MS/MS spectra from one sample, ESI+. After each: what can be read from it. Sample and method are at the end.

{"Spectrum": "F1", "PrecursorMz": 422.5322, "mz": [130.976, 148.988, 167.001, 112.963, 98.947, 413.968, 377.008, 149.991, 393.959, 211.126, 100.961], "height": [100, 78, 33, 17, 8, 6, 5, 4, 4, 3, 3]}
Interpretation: Reads as inorganic or metal-containing ion. (p = 0.80). tR 4.4 min.

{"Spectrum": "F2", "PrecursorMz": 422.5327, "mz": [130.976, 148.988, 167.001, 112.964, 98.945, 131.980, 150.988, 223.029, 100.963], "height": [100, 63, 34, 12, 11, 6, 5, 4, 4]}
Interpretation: Reads as inorganic or metal-containing ion. (p = 0.80). tR 3.7 min.

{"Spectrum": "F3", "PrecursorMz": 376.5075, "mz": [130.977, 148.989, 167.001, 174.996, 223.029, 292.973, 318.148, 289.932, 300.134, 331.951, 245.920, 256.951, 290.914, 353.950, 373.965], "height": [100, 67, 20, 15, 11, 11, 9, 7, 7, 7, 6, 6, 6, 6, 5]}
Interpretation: Reads as inorganic or metal-containing ion. This scan alone may not settle the call. (p = 0.78). tR 3.8 min.

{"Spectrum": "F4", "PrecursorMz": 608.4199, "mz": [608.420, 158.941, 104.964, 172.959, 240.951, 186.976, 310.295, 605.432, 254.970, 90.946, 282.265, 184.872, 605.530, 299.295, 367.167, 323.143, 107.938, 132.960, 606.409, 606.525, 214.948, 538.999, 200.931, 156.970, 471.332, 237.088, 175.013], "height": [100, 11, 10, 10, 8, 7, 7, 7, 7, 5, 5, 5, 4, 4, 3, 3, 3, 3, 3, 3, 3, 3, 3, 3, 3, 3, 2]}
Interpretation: Ion formula probably C31H64NO6P2+. This scan alone may not settle the call. tR 8.0 min.

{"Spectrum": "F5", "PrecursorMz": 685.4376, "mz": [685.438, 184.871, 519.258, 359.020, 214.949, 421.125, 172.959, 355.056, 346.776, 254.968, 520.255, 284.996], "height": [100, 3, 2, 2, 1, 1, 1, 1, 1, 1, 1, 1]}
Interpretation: The ion is C42H63NaO4P+. This ion alone may not settle the call. tR 6.9 min.

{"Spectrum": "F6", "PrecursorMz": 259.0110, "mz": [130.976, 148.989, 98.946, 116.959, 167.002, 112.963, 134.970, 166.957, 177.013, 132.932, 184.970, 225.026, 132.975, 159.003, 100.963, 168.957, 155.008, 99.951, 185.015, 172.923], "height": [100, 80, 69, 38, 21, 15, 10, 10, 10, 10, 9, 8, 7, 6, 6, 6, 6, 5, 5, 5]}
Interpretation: Reads as inorganic or metal-containing ion. (p = 0.80). tR 4.0 min.

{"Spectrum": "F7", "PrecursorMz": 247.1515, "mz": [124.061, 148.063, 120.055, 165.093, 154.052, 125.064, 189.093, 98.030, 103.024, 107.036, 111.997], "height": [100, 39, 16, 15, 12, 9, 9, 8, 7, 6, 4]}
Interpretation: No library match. Formula: undetermined. tR 6.1 min.

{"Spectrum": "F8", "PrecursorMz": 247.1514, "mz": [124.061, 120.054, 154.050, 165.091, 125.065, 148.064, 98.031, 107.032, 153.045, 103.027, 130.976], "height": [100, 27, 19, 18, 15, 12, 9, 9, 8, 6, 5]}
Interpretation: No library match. Formula: undetermined. tR 5.5 min.

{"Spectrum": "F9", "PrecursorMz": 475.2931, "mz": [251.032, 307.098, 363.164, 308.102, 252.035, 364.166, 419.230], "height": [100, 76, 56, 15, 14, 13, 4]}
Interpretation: Ion formula probably C26H35N8O+. This ion alone may not settle the call. Some main peaks are unassigned, so the spectrum may be mixed. tR 5.7 min.

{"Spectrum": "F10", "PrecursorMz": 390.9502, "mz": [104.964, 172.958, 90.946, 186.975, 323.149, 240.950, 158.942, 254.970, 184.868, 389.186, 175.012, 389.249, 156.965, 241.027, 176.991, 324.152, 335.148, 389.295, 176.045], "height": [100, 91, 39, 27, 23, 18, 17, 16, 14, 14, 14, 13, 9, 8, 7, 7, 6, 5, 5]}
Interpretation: Reads as inorganic or metal-containing ion. (p = 0.80). tR 7.8 min.

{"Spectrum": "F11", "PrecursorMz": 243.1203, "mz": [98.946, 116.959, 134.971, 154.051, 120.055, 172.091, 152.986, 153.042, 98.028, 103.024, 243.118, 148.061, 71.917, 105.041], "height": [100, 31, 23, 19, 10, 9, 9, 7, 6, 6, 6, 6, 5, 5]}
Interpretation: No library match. Formula: undetermined. tR 4.9 min.

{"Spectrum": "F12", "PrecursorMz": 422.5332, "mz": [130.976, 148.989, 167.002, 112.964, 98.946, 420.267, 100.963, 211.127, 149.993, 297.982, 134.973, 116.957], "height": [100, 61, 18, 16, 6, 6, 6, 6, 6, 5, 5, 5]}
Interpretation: Reads as inorganic or metal-containing ion. (p = 0.80). tR 5.0 min.

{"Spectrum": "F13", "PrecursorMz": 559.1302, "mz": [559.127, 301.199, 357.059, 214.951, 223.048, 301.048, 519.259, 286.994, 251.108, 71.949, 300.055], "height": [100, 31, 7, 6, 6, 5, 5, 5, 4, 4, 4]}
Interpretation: Ion formula probably C26H25ClN6NaO3S+. This scan alone may not settle the call. tR 6.2 min.

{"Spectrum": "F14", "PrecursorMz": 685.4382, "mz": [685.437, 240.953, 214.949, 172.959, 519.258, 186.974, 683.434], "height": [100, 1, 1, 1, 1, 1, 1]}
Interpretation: Ion formula probably C42H63NaO4P+. This ion alone may not settle the call. tR 7.5 min.

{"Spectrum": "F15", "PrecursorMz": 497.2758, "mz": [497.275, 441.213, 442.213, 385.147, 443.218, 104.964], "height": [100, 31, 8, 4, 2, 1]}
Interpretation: Ion formula probably C26H34N8NaO+. This scan alone may not settle the call. (p = 0.78). tR 5.7 min.
Peak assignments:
- 441.213 C22H26N8NaO+ loss of C4H8
- 497.275 C26H34N8NaO+ precursor

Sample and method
Species named by the depositors: Skin microbe isolates
MS platform: impact HD
Study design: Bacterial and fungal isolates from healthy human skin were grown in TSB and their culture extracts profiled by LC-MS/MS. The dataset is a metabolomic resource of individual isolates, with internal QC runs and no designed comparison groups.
This injection: medium: TSB; setting: human skin isolate; extract: SPE HLB, 100% MeOH elution; material: culture extract of skin isolate
Dataset: Human Skin Microbiome Isolates
